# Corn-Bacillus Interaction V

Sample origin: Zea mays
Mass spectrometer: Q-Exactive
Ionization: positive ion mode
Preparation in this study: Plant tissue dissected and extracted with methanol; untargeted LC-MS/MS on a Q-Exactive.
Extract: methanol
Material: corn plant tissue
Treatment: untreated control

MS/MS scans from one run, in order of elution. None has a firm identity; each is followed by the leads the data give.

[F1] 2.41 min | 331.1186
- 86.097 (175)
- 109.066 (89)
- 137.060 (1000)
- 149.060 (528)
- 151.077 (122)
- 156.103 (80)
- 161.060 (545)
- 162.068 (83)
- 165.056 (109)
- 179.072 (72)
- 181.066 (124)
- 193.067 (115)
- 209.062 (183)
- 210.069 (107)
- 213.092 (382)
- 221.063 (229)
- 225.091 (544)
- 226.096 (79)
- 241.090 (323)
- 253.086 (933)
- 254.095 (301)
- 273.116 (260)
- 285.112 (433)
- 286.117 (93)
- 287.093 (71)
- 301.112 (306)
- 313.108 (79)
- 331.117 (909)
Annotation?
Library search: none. No formula scored well. Losses from the precursor: CH2O2 to 285.112. Low-mass fragments fit 156.103 C8H14NO2+, 109.066 C7H9O+, 86.097 C5H12N+. Often a marker: 86.097 (leucine or isoleucine immonium); isomers are possible.

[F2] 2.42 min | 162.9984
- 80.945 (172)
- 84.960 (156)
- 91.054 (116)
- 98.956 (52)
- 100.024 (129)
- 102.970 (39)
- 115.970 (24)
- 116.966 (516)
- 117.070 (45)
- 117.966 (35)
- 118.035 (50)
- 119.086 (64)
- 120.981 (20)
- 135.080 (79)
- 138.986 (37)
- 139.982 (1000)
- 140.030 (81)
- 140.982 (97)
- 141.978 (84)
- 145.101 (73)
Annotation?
Reads as inorganic or metal-containing ion. (p = 0.80)

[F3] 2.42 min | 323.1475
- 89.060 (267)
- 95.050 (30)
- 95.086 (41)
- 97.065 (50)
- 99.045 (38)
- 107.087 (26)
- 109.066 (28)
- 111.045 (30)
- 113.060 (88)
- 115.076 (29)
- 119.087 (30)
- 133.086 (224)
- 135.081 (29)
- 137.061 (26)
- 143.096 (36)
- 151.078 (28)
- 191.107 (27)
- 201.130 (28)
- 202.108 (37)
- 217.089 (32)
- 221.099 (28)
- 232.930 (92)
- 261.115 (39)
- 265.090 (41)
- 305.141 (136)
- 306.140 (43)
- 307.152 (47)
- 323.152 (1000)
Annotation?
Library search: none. Ranked ion formulas (unconfirmed): C17H23O6+ 0.73. Top candidate: [M+H]+ of C17H22O6. Under C17H23O6+: peaks explained: 305.141 C17H21O5+, 133.086 C6H13O3+, 89.060 C4H9O2+.

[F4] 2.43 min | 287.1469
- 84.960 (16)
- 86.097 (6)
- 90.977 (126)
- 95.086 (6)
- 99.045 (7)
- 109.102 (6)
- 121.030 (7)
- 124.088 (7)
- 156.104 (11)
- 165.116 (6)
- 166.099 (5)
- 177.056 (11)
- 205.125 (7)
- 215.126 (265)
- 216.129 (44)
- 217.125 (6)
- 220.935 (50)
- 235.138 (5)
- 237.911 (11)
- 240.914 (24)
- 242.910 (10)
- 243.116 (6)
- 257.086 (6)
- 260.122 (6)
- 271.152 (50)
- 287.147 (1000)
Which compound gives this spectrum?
Tentative composition C12H24NaO6+.

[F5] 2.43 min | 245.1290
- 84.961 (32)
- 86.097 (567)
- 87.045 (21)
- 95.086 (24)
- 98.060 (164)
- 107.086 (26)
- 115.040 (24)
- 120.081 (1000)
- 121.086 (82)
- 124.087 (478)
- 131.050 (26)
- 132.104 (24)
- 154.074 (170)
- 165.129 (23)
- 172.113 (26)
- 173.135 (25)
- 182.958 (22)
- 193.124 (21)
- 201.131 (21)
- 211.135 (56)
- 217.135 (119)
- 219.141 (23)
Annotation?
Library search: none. No formula scored well. Losses from the precursor: CO to 217.135. Low-mass fragments fit 120.081 C8H10N+, 86.097 C5H12N+. Often a marker: 120.081 (phenylalanine immonium), 86.097 (leucine or isoleucine immonium); isomers are possible.

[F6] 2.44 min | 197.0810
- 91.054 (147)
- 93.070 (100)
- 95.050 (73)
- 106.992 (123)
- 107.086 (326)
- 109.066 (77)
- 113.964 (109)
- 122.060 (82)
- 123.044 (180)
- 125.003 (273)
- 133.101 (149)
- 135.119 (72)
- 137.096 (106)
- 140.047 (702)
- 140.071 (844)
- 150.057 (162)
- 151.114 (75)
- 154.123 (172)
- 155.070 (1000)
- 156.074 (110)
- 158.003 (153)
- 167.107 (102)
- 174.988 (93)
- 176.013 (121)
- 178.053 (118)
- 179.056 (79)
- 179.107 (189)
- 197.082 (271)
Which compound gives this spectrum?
Fragment formulas: 155.070 C8H11O3+, 107.086 C8H11+. C10H13O4+; most likely C10H12O4 as [M+H]+. No structure assigned.

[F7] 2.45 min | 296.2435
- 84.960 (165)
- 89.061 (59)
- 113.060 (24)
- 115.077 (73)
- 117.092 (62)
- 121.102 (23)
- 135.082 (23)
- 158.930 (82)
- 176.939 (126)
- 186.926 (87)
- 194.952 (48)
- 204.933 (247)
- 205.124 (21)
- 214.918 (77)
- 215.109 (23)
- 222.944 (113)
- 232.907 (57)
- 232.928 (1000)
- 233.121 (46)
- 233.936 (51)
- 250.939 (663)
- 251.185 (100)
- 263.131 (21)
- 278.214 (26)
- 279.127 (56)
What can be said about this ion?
Reads as inorganic or metal-containing ion. This scan alone may not settle the call. (p = 0.78)

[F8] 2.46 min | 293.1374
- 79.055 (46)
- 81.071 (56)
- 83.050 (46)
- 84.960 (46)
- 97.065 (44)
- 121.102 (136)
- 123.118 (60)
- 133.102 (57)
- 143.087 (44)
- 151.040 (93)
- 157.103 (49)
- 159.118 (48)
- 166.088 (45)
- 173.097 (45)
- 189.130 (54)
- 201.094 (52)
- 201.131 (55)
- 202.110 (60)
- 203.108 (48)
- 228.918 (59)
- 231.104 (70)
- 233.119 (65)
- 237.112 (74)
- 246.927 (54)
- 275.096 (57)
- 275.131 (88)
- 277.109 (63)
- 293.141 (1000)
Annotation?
Tentative composition C16H21O5+. This scan alone may not settle the call.

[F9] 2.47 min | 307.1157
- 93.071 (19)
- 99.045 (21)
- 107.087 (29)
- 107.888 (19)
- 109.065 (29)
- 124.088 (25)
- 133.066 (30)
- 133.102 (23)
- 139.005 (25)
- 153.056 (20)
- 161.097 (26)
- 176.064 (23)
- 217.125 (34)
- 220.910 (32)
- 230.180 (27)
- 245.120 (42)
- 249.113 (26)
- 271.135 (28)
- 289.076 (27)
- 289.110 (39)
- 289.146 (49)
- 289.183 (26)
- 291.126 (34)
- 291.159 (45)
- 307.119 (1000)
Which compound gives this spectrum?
Tentative composition C15H16N4NaO2+. This ion alone may not settle the call.

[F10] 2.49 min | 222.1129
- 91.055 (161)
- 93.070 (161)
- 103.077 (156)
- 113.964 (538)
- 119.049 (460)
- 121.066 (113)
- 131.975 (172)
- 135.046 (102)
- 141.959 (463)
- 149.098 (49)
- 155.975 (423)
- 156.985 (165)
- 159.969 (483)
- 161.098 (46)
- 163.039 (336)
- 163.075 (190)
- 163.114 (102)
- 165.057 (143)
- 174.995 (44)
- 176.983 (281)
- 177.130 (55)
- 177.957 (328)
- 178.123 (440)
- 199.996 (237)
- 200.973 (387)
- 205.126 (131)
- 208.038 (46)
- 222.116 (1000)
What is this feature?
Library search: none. No formula scored well. Losses from the precursor: CO2 to 178.123, C3H9N to 163.039, C5H7NO3 to 93.070. Low-mass fragments fit 103.077 C5H11O2+, 93.070 C7H9+, 91.055 C7H7+. Often a marker: 91.055 (benzyl or tropylium); isomers are possible.

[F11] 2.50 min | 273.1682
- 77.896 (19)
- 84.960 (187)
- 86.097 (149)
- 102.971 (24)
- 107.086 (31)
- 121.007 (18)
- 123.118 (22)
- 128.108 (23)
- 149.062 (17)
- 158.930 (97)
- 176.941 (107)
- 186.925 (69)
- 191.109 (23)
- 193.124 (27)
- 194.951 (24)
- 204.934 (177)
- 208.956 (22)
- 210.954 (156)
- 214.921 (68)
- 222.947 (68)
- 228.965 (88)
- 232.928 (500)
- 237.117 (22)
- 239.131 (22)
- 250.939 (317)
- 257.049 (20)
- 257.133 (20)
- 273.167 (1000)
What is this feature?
Reads as inorganic or metal-containing ion. (p = 0.80)

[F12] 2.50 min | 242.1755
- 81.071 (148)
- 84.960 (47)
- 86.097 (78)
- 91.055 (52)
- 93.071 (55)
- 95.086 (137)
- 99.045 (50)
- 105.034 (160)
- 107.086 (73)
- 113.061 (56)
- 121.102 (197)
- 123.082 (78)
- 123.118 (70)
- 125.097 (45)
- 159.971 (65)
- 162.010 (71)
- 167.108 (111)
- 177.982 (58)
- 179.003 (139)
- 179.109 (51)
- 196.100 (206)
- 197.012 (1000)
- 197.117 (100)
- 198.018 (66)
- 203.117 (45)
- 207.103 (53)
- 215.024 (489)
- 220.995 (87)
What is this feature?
Main product ions: 197.117 C11H17O3+, 123.082 C8H11O+, 121.102 C9H13+, 105.034 C7H5O+, 95.086 C7H11+, 81.071 C6H9+. Tentative composition C13H24NO3+. Some main peaks are unassigned, so the spectrum may be mixed.

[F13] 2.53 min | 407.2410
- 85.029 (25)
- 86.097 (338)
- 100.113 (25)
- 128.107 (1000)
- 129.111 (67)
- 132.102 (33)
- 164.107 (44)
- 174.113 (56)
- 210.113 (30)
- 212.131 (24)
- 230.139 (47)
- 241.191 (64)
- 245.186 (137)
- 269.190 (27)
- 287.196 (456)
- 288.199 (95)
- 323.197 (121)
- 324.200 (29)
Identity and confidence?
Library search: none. No formula scored well. Losses from the precursor: C6H10O5 to 245.186. Low-mass fragments fit 86.097 C5H12N+. Often a marker: 86.097 (leucine or isoleucine immonium); isomers are possible.

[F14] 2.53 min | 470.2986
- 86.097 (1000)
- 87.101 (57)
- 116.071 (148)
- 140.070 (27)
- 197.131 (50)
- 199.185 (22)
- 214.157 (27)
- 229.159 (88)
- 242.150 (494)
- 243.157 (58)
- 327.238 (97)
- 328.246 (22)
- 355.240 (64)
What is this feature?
Fragments: 242.150 C11H20N3O3+, 86.097 C5H12N+. C22H40N5O6+; most likely C22H39N5O6 as [M+H]+. No structure assigned. (p = 0.77)

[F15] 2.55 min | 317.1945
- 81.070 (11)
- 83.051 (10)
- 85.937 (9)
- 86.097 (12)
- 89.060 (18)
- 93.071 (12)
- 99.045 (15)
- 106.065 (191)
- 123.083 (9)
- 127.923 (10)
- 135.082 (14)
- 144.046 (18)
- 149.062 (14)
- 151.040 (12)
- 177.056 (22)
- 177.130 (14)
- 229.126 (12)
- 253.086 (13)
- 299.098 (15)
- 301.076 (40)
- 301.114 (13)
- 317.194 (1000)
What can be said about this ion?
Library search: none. No formula scored well. Low-mass fragments fit 106.065 C7H8N+, 99.045 C5H7O2+, 89.060 C4H9O2+.
